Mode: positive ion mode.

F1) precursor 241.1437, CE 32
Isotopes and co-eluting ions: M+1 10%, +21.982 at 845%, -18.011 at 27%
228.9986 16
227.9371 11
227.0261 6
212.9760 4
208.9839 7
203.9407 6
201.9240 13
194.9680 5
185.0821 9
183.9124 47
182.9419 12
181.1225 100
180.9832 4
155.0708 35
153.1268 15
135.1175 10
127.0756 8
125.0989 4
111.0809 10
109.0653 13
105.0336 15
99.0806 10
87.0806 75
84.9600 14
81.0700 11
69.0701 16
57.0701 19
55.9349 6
Ion formula probably C13H21O4+. The call may need more than this one scan. It comes off at 12.5 min.
Assigned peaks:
  57.0701 C4H9+
  69.0701 C5H9+
  81.0700 C6H9+
  87.0806 C5H11O+
  99.0806 C6H11O+
  105.0336 C7H5O+
  109.0653 C7H9O+
  111.0809 C7H11O+
  127.0756 C7H11O2+
  135.1175 C10H15+
  153.1268 C10H17O+ (C3H4O3 lost)
  155.0708 C8H11O3+ (C5H10O lost)
  181.1225 C11H17O2+ (C2H4O2 lost)

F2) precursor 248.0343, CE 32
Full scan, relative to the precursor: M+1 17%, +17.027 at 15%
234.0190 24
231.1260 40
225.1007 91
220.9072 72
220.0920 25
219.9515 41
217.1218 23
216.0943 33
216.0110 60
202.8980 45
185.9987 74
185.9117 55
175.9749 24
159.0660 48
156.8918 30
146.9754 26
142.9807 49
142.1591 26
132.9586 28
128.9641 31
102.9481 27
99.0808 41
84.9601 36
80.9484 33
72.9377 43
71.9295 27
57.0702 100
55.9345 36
Likely inorganic or metal-containing ion. A better scan would help confirm this. It comes off at 12.5 min.

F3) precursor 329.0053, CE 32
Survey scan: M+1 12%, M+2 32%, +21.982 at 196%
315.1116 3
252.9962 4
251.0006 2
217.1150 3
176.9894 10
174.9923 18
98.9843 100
Ion formula probably C9H19Cl3O4P+. What was isolated is the M+2 isotope of that ion. It comes off at 12.5 min.

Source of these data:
Organism or sample type: Homo sapiens
MS platform: Thermo Q Exactive HF-X Orbitrap
Run type: standard
Material: NIST SRM 1950 blood plasma
Sample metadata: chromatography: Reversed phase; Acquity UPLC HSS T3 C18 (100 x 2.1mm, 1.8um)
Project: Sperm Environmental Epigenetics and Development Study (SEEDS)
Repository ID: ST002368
